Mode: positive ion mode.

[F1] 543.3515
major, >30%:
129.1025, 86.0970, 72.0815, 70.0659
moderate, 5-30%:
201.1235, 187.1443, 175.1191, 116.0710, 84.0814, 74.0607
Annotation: By mass alone: 129.1025 C6H13N2O+, 116.0710 C5H10NO2+, 86.0970 C5H12N+, 84.0814 C5H10N+, 74.0607 C3H8NO+, 72.0815 C4H10N+, 70.0659 C4H8N+. Commonly read as 86.0970 (leucine or isoleucine immonium), 84.0814 (lysine or pipecolate immonium), 70.0659 (proline immonium), though other structures fit. Elutes at 446 s.

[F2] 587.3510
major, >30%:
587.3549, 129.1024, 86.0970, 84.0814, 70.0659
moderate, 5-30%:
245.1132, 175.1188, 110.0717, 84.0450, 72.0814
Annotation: By mass alone: 129.1024 C6H13N2O+, 110.0717 C5H8N3+, 86.0970 C5H12N+, 84.0814 C5H10N+, 84.0450 C4H6NO+, 72.0814 C4H10N+. Commonly read as 86.0970 (leucine or isoleucine immonium), 84.0814 (lysine or pipecolate immonium), though other structures fit. Elutes at 439 s.

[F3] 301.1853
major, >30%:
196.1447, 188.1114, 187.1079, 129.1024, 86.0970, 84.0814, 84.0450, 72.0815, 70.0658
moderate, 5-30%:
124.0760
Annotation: By mass alone: 129.1024 C6H13N2O+, 86.0970 C5H12N+, 84.0814 C5H10N+, 84.0450 C4H6NO+, 72.0815 C4H10N+, 70.0658 C4H8N+. Commonly read as 86.0970 (leucine or isoleucine immonium), 84.0814 (lysine or pipecolate immonium), 84.0450 (glutamate or glutamine fragment), though other structures fit. Elutes at 404 s.

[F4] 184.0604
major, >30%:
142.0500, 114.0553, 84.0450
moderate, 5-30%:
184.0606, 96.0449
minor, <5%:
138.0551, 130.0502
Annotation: [M+H-H2O]+ of C8H11NO5; best candidate, uncertain: 1-(2-carboxyethyl)-5-oxopyrrolidine-2-carboxylic acid, O=C(O)CCN1C(=O)CCC1C(=O)O. Likely class: Carboxylic acids and derivatives. Elutes at 344 s.
Peak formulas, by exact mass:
- 184.0606: precursor
- 142.0500: C6H8NO3+ (loss of C2H2O)
- 130.0502: C5H8NO3+ (loss of C3H2O)
- 114.0553: C5H8NO2+ (loss of C3H2O2)
- 96.0449: C5H6NO+ (loss of C3H4O3)
- 84.0450: C4H6NO+ (loss of C4H4O3)
Candidates, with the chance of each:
- 1-(2-carboxyethyl)-5-oxopyrrolidine-2-carboxylic acid, O=C(O)CCN1C(=O)CCC1C(=O)O as [M+H-H2O]+ 0.53
- 2-(1-carboxyethylamino)pentanedioic acid, CC(NC(CCC(=O)O)C(=O)O)C(=O)O as [M+H-2H2O]+ 0.04
- not listed 0.43

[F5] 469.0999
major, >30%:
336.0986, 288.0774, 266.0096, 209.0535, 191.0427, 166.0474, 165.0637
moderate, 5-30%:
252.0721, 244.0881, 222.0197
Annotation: [M+Na]+ of C16H22N4O9S; probably Cephamycin C, COC1(NC(=O)CCCC(N)C(=O)O)C(=O)N2C(C(=O)O)=C(COC(N)=O)CSC21 or a near isomer. Elutes at 362 s.
Peak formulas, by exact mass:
- 336.0986: C13H19N3NaO4S+ (loss of C3H3NO5)
- 288.0774: C12H15N3NaO2S+ (loss of C4H7NO7)
- 252.0721: C8H14NO8+
- 209.0535: C7H10N2NaO4+
- 191.0427: C7H8N2NaO3+
- 166.0474: C6H9NNaO3+
- 165.0637: C6H10N2NaO2+
Candidates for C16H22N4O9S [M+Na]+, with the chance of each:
- Cephamycin C, COC1(NC(=O)CCCC(N)C(=O)O)C(=O)N2C(C(=O)O)=C(COC(N)=O)CSC21 0.22
- COC1C(=O)N2C(C(=O)O)=C(COC(N)=O)C(NC(=O)CCCC(N)C(=O)O)SC12 0.04
- not listed 0.74

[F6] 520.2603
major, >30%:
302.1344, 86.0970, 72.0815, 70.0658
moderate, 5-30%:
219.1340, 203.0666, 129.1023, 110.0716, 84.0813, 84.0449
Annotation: By mass alone: 129.1023 C6H13N2O+, 110.0716 C5H8N3+, 86.0970 C5H12N+, 84.0813 C5H10N+, 84.0449 C4H6NO+, 72.0815 C4H10N+, 70.0658 C4H8N+. Commonly read as 110.0716 (histidine immonium), 86.0970 (leucine or isoleucine immonium), 84.0813 (lysine or pipecolate immonium), though other structures fit. Elutes at 441 s.

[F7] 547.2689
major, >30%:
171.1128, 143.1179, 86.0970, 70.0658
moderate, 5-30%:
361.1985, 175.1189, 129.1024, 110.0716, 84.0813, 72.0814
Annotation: By mass alone: 171.1128 C8H15N2O2+, 143.1179 C7H15N2O+, 129.1024 C6H13N2O+, 110.0716 C5H8N3+, 86.0970 C5H12N+, 84.0813 C5H10N+, 72.0814 C4H10N+, 70.0658 C4H8N+. Commonly read as 110.0716 (histidine immonium), 86.0970 (leucine or isoleucine immonium), 84.0813 (lysine or pipecolate immonium), though other structures fit. Elutes at 444 s.

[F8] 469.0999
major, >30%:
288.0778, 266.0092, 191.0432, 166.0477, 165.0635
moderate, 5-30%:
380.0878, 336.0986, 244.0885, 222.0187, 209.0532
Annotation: [M+Na]+ of C16H22N4O9S; probably Cephamycin C, COC1(NC(=O)CCCC(N)C(=O)O)C(=O)N2C(C(=O)O)=C(COC(N)=O)CSC21 or a near isomer. Elutes at 337 s.
Peak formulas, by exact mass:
- 336.0986: C13H19N3NaO4S+ (loss of C3H3NO5)
- 288.0778: C12H15N3NaO2S+ (loss of C4H7NO7)
- 244.0885: C11H15N3NaS+
- 209.0532: C7H10N2NaO4+
- 191.0432: C7H8N2NaO3+
- 166.0477: C6H9NNaO3+
- 165.0635: C6H10N2NaO2+
Candidates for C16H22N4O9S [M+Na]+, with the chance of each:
- Cephamycin C, COC1(NC(=O)CCCC(N)C(=O)O)C(=O)N2C(C(=O)O)=C(COC(N)=O)CSC21 0.22
- COC1C(=O)N2C(C(=O)O)=C(COC(N)=O)C(NC(=O)CCCC(N)C(=O)O)SC12 0.04
- not listed 0.74

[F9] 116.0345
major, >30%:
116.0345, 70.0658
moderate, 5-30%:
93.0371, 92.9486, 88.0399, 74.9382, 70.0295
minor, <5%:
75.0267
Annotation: The ion is C4H6NO3+. May be an in-source fragment. Much of the strong signal is not assigned to this ion. Elutes at 427 s.

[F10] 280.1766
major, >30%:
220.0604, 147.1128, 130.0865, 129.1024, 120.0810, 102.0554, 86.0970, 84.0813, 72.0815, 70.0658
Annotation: Formula candidates: C13H22N5O2+, score 0.34. By mass alone: 147.1128 C6H15N2O2+, 130.0865 C6H12NO2+, 129.1024 C6H13N2O+, 102.0554 C4H8NO2+, 86.0970 C5H12N+, 84.0813 C5H10N+, 72.0815 C4H10N+, 70.0658 C4H8N+. Commonly read as 86.0970 (leucine or isoleucine immonium), 84.0813 (lysine or pipecolate immonium), 70.0658 (proline immonium), though other structures fit. Elutes at 431 s.

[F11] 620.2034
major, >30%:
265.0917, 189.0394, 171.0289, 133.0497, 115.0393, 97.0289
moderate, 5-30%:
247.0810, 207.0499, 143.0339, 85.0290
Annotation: [M+NH4]+ of C22H34O19; a weak lead is Ribocitrin, O=C(O)CCC(CC(=O)O)(OC1OC(CO)C(OC2OC(CO)C(O)C2OC2OC(CO)C(O)C2O)C1O)C(=O)O or something close to it. Elutes at 424 s.
Peak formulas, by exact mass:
- 265.0917: C10H17O8+
- 247.0810: C10H15O7+
- 207.0499: C7H11O7+
- 189.0394: C7H9O6+
- 171.0289: C7H7O5+
- 143.0339: C6H7O4+
- 133.0497: C5H9O4+
- 115.0393: C5H7O3+
- 97.0289: C5H5O2+
- 85.0290: C4H5O2+
Candidates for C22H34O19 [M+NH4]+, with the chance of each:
- Ribocitrin, O=C(O)CCC(CC(=O)O)(OC1OC(CO)C(OC2OC(CO)C(O)C2OC2OC(CO)C(O)C2O)C1O)C(=O)O 0.28
- O=C(O)CCC(CC(=O)O)(OC1OC(CO)C(OC2OC(CO)C(O)C2O)C1OC1OC(CO)C(O)C1O)C(=O)O 0.11
- not listed 0.61

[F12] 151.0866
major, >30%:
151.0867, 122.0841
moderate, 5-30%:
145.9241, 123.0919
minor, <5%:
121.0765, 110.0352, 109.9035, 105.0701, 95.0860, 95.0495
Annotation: Likely formula C8H10N2O ([M+H]+, ion C8H11N2O+). Elutes at 368 s.
Peak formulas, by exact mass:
- 151.0867: precursor
- 123.0919: C7H11N2+ (loss of CO)
- 122.0841: C7H10N2+•
- 121.0765: C7H9N2+ (loss of CH2O)
- 95.0860: C7H11+ (loss of CN2O)
- 95.0495: C6H7O+ (loss of C2H4N2)

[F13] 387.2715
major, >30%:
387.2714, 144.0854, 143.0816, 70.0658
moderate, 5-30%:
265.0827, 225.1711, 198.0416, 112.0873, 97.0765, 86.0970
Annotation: Ion formula probably C17H35N6O4+. Elutes at 385 s.
Peak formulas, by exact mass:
- 387.2714: precursor
- 225.1711: C11H21N4O+ (loss of C6H14N2O3)
- 143.0816: C6H11N2O2+
- 112.0873: C5H10N3+
- 97.0765: C5H9N2+
- 86.0970: C5H12N+
- 70.0658: C4H8N+
Candidates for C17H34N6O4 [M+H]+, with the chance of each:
- valylleucylarginine, CC(C)CC(NC(=O)C(N)C(C)C)C(=O)NC(CCCN=C(N)N)C(=O)O 0.07
- Arg-Leu-Val, CC(C)CC(NC(=O)C(N)CCCN=C(N)N)C(=O)NC(C(=O)O)C(C)C 0.07
- Arg-Ile-Val, CCC(C)C(NC(=O)C(N)CCCN=C(N)N)C(=O)NC(C(=O)O)C(C)C 0.05
- Val-Arg-Ile, CCC(C)C(NC(=O)C(CCCN=C(N)N)NC(=O)C(N)C(C)C)C(=O)O 0.04
- CCOC(=O)C(C)NC(=O)C(NC(=O)C(N)CCCN=C(N)N)C(C)CC (in silico) 0.04
- not listed 0.73

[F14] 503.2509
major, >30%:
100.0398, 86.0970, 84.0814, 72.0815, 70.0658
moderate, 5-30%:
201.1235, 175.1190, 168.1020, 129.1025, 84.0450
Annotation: By mass alone: 129.1025 C6H13N2O+, 100.0398 C4H6NO2+, 86.0970 C5H12N+, 84.0814 C5H10N+, 84.0450 C4H6NO+, 72.0815 C4H10N+, 70.0658 C4H8N+. Commonly read as 86.0970 (leucine or isoleucine immonium), 84.0814 (lysine or pipecolate immonium), 84.0450 (glutamate or glutamine fragment), though other structures fit. Elutes at 440 s.

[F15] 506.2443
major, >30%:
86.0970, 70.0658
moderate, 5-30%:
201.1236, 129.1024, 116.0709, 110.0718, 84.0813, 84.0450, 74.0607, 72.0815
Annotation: By mass alone: 129.1024 C6H13N2O+, 116.0709 C5H10NO2+, 110.0718 C5H8N3+, 86.0970 C5H12N+, 84.0813 C5H10N+, 84.0450 C4H6NO+, 74.0607 C3H8NO+, 72.0815 C4H10N+, 70.0658 C4H8N+. Commonly read as 86.0970 (leucine or isoleucine immonium), 70.0658 (proline immonium), though other structures fit. Elutes at 442 s.

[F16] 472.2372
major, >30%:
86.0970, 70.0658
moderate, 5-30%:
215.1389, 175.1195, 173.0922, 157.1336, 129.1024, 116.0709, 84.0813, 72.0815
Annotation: By mass alone: 173.0922 C7H13N2O3+, 157.1336 C8H17N2O+, 129.1024 C6H13N2O+, 116.0709 C5H10NO2+, 86.0970 C5H12N+, 84.0813 C5H10N+, 72.0815 C4H10N+, 70.0658 C4H8N+. Commonly read as 86.0970 (leucine or isoleucine immonium), 84.0813 (lysine or pipecolate immonium), 70.0658 (proline immonium), though other structures fit. Elutes at 441 s.

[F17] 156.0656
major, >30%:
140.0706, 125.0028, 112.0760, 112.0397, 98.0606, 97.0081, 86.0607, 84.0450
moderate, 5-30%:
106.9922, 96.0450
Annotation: The ion is C7H10NO3+. Elutes at 411 s.
Peak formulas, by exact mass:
- 112.0760: C6H10NO+ (loss of CO2)
- 112.0397: C5H6NO2+ (loss of C2H4O)
- 98.0606: C5H8NO+ (loss of C2H2O2)
- 96.0450: C5H6NO+ (loss of C2H4O2)
- 86.0607: C4H8NO+ (loss of C3H2O2)
- 84.0450: C4H6NO+ (loss of C3H4O2)

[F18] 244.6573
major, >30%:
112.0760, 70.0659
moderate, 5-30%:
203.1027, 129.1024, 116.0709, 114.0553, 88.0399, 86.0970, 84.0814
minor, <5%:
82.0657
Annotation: No confident match or formula. Elutes at 408 s.

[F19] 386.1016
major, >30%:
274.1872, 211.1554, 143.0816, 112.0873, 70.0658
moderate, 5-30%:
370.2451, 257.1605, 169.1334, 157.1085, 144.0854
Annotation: Likely formula C15H19N3O7S ([M+H]+, ion C15H20N3O7S+). This scan alone may not settle the call. Elutes at 344 s.
Peak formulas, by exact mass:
- 169.1334: C9H17N2O+
- 144.0854: C7H14NS+
- 143.0816: C6H11N2O2+
- 112.0873: C5H10N3+
- 70.0658: C4H8N+

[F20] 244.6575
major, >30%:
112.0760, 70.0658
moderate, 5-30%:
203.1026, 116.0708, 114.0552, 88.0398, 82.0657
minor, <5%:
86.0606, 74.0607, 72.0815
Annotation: Not annotated. Elutes at 378 s.

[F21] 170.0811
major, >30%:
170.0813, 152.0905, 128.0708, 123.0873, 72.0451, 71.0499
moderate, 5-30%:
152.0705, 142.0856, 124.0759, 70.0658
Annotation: The ion is C8H12NO3+. Elutes at 364 s.
Peak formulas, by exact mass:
- 170.0813: precursor
- 152.0705: C8H10NO2+ (loss of H2O)
- 142.0856: C7H12NO2+ (loss of CO)
- 128.0708: C6H10NO2+ (loss of C2H2O)
- 124.0759: C7H10NO+ (loss of CH2O2)
- 72.0451: C3H6NO+ (loss of C5H6O2)
- 71.0499: C4H7O+ (loss of C4H5NO2)
- 70.0658: C4H8N+ (loss of C4H4O3)

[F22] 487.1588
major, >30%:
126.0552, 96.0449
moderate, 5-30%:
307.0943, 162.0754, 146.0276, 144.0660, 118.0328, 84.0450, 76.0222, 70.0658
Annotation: [M+H]+ of C17H30N2O12S; a weak lead is Mycothiol, CC(=O)NC(CS)C(=O)NC1C(OC2C(O)C(O)C(O)C(O)C2O)OC(CO)C(O)C1O or something close to it. Likely class: Organooxygen compounds. Elutes at 420 s.
Peak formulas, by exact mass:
- 162.0754: C6H12NO4+
- 146.0276: C5H8NO2S+
- 144.0660: C6H10NO3+
- 126.0552: C6H8NO2+
- 118.0328: C4H8NOS+
- 96.0449: C5H6NO+
- 84.0450: C4H6NO+
- 76.0222: C2H6NS+
- 70.0658: C4H8N+
Candidates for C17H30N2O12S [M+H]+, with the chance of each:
- Mycothiol, CC(=O)NC(CS)C(=O)NC1C(OC2C(O)C(O)C(O)C(O)C2O)OC(CO)C(O)C1O 0.29
- not listed 0.71

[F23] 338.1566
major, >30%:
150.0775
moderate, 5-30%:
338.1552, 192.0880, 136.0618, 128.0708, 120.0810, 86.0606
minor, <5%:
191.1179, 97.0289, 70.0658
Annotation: Likely formula C13H19N7O4 ([M+H]+, ion C13H20N7O4+). Likely class: Purine nucleosides. Elutes at 433 s.
Peak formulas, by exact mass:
- 338.1552: precursor
- 192.0880: C8H10N5O+ (loss of C5H10N2O3)
- 150.0775: C6H8N5+ (loss of C7H12N2O4)
- 136.0618: C5H6N5+
- 128.0708: C6H10NO2+
- 120.0810: C8H10N+
- 86.0606: C4H8NO+
- 70.0658: C4H8N+

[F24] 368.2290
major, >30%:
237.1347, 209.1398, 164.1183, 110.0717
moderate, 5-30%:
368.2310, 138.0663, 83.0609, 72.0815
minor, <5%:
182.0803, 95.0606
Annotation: Likely formula C17H29N5O4 ([M+H]+, ion C17H30N5O4+). Elutes at 340 s.
Peak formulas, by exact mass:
- 368.2310: precursor
- 237.1347: C11H17N4O2+ (loss of C6H13NO2)
- 209.1398: C10H17N4O+ (loss of C7H13NO3)
- 164.1183: C9H14N3+
- 138.0663: C6H8N3O+
- 110.0717: C5H8N3+
- 95.0606: C5H7N2+
- 83.0609: C4H7N2+
- 72.0815: C4H10N+
Candidates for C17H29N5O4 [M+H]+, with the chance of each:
- CCC(C)C(NC(=O)C(NC(=O)C(N)Cc1cnc[nH]1)C(C)C)C(=O)O 0.17
- CC(C)CC(NC(=O)C(NC(=O)C(N)Cc1cnc[nH]1)C(C)C)C(=O)O 0.06
- not listed 0.77

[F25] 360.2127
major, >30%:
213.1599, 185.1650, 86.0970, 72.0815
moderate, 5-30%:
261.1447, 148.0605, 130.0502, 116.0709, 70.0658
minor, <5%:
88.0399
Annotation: [M+H]+ of C16H29N3O6; a weak lead is Ile-Val-Glu, CCC(C)C(N)C(=O)NC(C(=O)NC(CCC(=O)O)C(=O)O)C(C)C or something close to it. Likely class: Polypeptides. Elutes at 376 s.
Peak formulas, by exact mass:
- 261.1447: C11H21N2O5+ (loss of C5H9NO)
- 213.1599: C11H21N2O2+ (loss of C5H9NO4)
- 185.1650: C10H21N2O+ (loss of C6H9NO5)
- 148.0605: C5H10NO4+
- 130.0502: C5H8NO3+
- 116.0709: C5H10NO2+
- 88.0399: C3H6NO2+
- 86.0970: C5H12N+
- 72.0815: C4H10N+
- 70.0658: C4H8N+
Candidates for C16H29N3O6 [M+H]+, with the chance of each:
- Ile-Val-Glu, CCC(C)C(N)C(=O)NC(C(=O)NC(CCC(=O)O)C(=O)O)C(C)C 0.29
- Leu-Val-Glu, CC(C)CC(N)C(=O)NC(C(=O)NC(CCC(=O)O)C(=O)O)C(C)C 0.06
- Val-Ile-Glu, CCC(C)C(NC(=O)C(N)C(C)C)C(=O)NC(CCC(=O)O)C(=O)O 0.04
- not listed 0.61

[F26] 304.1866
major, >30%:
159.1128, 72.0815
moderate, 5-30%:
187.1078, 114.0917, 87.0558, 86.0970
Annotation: [M+H]+ of C13H25N3O5; a weak lead is Ser-Val-Val, CC(C)C(NC(=O)C(NC(=O)C(N)CO)C(C)C)C(=O)O or something close to it. Elutes at 334 s.
Peak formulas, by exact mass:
- 187.1078: C8H15N2O3+ (loss of C5H11NO2)
- 159.1128: C7H15N2O2+ (loss of C6H11NO3)
- 114.0917: C6H12NO+ (loss of C7H14N2O4)
- 87.0558: C3H7N2O+
- 86.0970: C5H12N+
- 72.0815: C4H10N+
Candidates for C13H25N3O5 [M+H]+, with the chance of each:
- Ser-Val-Val, CC(C)C(NC(=O)C(NC(=O)C(N)CO)C(C)C)C(=O)O 0.65
- not listed 0.35

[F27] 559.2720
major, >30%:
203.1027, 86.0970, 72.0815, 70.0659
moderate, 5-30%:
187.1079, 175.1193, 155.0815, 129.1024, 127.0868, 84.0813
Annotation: Formula candidates: C23H39N6O10+, score 0.10. By mass alone: 155.0815 C7H11N2O2+, 129.1024 C6H13N2O+, 127.0868 C6H11N2O+, 86.0970 C5H12N+, 84.0813 C5H10N+, 72.0815 C4H10N+, 70.0659 C4H8N+. Commonly read as 86.0970 (leucine or isoleucine immonium), 84.0813 (lysine or pipecolate immonium), 70.0659 (proline immonium), though other structures fit. Elutes at 437 s.

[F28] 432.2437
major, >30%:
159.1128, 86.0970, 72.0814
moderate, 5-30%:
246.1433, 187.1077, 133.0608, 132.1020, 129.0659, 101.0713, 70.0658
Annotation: Ion formula probably C18H34N5O7+. This scan alone may not settle the call. Elutes at 447 s.
Peak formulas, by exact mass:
- 187.1077: C8H15N2O3+
- 159.1128: C7H15N2O2+
- 133.0608: C4H9N2O3+
- 132.1020: C6H14NO2+
- 129.0659: C5H9N2O2+
- 101.0713: C4H9N2O+
- 86.0970: C5H12N+
- 72.0814: C4H10N+
- 70.0658: C4H8N+

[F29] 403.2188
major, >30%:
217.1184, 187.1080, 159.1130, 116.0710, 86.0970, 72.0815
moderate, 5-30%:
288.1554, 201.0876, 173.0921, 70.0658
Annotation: Likely formula C17H30N4O7 ([M+H]+, ion C17H31N4O7+). Elutes at 384 s.
Peak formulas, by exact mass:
- 288.1554: C12H22N3O5+ (loss of C5H9NO2)
- 217.1184: C9H17N2O4+ (loss of C8H14N2O3)
- 201.0876: C8H13N2O4+
- 187.1080: C8H15N2O3+
- 173.0921: C7H13N2O3+
- 159.1130: C7H15N2O2+
- 116.0710: C5H10NO2+
- 86.0970: C5H12N+
- 72.0815: C4H10N+
- 70.0658: C4H8N+

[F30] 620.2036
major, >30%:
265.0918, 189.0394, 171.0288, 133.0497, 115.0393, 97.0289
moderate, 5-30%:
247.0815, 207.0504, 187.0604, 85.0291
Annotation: [M+NH4]+ of C22H34O19; a weak lead is Ribocitrin, O=C(O)CCC(CC(=O)O)(OC1OC(CO)C(OC2OC(CO)C(O)C2OC2OC(CO)C(O)C2O)C1O)C(=O)O or something close to it. Likely class: Organooxygen compounds. Elutes at 399 s.
Peak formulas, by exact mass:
- 265.0918: C10H17O8+
- 247.0815: C10H15O7+
- 207.0504: C7H11O7+
- 189.0394: C7H9O6+
- 187.0604: C8H11O5+
- 171.0288: C7H7O5+
- 133.0497: C5H9O4+
- 115.0393: C5H7O3+
- 97.0289: C5H5O2+
- 85.0291: C4H5O2+
Candidates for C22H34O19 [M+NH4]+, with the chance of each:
- Ribocitrin, O=C(O)CCC(CC(=O)O)(OC1OC(CO)C(OC2OC(CO)C(O)C2OC2OC(CO)C(O)C2O)C1O)C(=O)O 0.28
- O=C(O)CCC(CC(=O)O)(OC1OC(CO)C(OC2OC(CO)C(O)C2O)C1OC1OC(CO)C(O)C1O)C(=O)O 0.11
- not listed 0.61

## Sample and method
Sample origin: Streptomyces clavuligerus
Acquired on: Q Exactive
Sample metadata: genotype: nocE overexpression; extract: methanol
Data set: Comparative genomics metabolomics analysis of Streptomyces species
